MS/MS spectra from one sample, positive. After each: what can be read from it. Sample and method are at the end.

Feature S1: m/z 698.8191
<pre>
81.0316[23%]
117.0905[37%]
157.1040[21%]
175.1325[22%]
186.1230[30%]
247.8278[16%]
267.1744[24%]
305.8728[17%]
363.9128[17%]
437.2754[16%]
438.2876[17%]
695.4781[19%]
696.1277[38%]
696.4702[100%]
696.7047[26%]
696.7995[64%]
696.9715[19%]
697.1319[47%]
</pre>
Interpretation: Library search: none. No confident formula. tR 9.9 min.

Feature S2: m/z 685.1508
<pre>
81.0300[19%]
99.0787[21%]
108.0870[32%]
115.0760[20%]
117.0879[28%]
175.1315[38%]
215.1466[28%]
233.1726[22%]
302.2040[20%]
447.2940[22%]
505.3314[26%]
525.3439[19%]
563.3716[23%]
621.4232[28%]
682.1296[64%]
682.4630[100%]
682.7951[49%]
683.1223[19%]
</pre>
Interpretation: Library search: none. No confident formula. Fragments with one fitting formula: 115.0760 C6H11O2+. tR 9.7 min.

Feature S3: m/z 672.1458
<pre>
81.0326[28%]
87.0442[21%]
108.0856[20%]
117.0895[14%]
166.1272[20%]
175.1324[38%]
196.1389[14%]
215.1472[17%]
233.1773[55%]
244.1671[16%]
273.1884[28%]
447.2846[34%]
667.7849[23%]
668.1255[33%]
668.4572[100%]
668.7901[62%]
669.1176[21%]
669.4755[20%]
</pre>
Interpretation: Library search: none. No confident formula. Fragments with one fitting formula: 87.0442 C4H7O2+. tR 9.7 min.

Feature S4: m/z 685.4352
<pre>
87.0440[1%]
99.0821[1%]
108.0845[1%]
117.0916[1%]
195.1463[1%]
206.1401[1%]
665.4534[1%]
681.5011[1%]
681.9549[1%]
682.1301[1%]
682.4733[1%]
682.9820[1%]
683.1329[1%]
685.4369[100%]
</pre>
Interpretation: Ion formula probably C42H63NaO4P+. Another ion of the same compound would help confirm this. tR 10.0 min.

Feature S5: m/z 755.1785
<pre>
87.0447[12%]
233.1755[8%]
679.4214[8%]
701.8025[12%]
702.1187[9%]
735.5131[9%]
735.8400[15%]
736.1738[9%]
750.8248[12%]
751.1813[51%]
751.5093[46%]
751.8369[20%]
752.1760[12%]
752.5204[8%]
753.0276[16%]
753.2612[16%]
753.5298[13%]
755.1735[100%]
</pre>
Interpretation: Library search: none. No confident formula. Fragments with one fitting formula: 87.0447 C4H7O2+. tR 9.9 min.

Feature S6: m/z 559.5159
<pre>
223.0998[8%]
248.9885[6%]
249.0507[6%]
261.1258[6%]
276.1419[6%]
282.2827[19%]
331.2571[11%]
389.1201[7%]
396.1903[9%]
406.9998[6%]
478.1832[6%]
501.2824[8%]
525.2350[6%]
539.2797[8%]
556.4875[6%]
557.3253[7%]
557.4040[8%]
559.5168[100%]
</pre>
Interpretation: Ion formula probably C34H68N2NaO2+. Another ion of the same compound would help confirm this. tR 10.3 min.

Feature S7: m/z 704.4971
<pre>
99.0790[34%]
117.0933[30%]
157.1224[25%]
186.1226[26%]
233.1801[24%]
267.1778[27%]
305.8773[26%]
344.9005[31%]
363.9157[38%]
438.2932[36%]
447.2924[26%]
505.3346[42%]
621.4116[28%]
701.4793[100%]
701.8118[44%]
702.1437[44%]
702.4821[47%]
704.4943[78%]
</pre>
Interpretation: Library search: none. No confident formula. Fragments with one fitting formula: 157.1224 C9H17O2+. tR 10.0 min.

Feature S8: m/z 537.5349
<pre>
129.9857[4%]
145.0146[4%]
203.0569[8%]
254.2479[6%] [C16H32NO+]
267.1606[5%]
281.2965[21%] [C18H37N2+]
282.2793[79%] [C18H36NO+]
282.3164[6%] [C19H40N+]
283.2788[10%]
299.3066[23%] [C18H39N2O+]
300.2922[5%]
307.1968[4%]
321.1387[4%]
489.8056[5%]
519.5378[4%]
534.4598[4%]
535.2778[4%]
537.5340[100%] [precursor]
</pre>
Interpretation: Ion C34H69N2O2+, likely [M+H]+ of C34H68N2O2; structure open. Likely class: Fatty Acyls. tR 10.3 min.
Candidates for C34H68N2O2 [M+H]+, with the chance of each: N-[2-(hexadecanoylamino)ethyl]hexadecanamide, CCCCCCCCCCCCCCCC(=O)NCCNC(=O)CCCCCCCCCCCCCCC 0.38; 2-hexyl-N-[2-(2-hexyldecanoylamino)ethyl]decanamide, CCCCCCCCC(CCCCCC)C(=O)NCCNC(=O)C(CCCCCC)CCCCCCCC 0.08; none of these 0.54

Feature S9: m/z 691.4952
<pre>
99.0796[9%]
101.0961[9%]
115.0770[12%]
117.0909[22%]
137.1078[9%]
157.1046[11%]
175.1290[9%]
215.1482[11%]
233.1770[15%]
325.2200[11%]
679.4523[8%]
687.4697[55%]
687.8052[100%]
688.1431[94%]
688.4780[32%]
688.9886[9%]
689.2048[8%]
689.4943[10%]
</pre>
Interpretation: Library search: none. No confident formula. Fragments with one fitting formula: 137.1078 C8H13N2+, 101.0961 C6H13O+. tR 9.9 min.

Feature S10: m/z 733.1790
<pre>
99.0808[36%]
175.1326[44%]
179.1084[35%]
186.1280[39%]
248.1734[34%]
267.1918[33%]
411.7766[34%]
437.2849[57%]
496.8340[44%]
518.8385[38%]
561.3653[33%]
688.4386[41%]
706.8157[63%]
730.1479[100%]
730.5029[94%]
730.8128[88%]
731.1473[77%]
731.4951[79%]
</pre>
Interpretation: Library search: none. No confident formula. Fragments with one fitting formula: 99.0808 C6H11O+. tR 10.1 min.

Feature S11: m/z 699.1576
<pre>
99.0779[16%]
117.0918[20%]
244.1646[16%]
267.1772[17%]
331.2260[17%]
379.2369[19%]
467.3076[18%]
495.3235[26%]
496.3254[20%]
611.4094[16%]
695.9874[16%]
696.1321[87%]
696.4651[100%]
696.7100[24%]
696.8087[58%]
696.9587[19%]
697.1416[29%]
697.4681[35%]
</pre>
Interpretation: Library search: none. No confident formula. Fragments with one fitting formula: 117.0918 C6H13O2+. tR 9.9 min.

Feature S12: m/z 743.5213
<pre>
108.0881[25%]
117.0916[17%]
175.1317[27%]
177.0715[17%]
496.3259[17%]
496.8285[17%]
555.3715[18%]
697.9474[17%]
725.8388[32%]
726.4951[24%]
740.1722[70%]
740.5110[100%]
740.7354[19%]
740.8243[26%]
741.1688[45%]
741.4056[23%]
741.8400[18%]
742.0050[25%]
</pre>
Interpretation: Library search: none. No confident formula. Mass differences fit NH3 to 726.4951. Fragments with one fitting formula: 117.0916 C6H13O2+. tR 10.5 min.

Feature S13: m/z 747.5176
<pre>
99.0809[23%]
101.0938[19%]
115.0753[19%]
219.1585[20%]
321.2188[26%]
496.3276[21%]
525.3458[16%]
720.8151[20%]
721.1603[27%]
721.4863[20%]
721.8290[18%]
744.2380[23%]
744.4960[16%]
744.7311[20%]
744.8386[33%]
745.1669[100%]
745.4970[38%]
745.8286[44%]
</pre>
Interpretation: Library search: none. No confident formula. Fragments with one fitting formula: 115.0753 C6H11O2+, 99.0809 C6H11O+. tR 10.0 min.

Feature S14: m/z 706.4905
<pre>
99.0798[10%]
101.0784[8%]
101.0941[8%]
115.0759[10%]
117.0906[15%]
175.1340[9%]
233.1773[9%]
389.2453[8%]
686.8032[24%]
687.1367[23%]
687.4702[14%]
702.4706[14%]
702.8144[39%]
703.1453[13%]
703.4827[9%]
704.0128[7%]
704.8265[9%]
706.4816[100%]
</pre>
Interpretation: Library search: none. No confident formula. Fragments with one fitting formula: 115.0759 C6H11O2+. tR 9.8 min.

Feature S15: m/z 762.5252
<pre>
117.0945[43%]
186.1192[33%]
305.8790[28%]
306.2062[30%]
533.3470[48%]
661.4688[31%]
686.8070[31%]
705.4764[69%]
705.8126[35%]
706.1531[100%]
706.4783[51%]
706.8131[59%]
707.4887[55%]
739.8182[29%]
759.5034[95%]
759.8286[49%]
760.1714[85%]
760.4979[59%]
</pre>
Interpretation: Ion formula probably C40H77NO10P+. This scan alone may not settle the call. Much of the strong signal is not assigned to this ion. tR 9.9 min.

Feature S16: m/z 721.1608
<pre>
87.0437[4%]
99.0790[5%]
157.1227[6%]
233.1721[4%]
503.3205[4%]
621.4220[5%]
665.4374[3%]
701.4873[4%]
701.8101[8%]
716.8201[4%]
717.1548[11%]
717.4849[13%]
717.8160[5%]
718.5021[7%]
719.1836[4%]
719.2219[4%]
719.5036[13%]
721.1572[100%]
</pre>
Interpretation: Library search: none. No confident formula. Fragments with one fitting formula: 157.1227 C9H17O2+, 87.0437 C4H7O2+. tR 9.8 min.
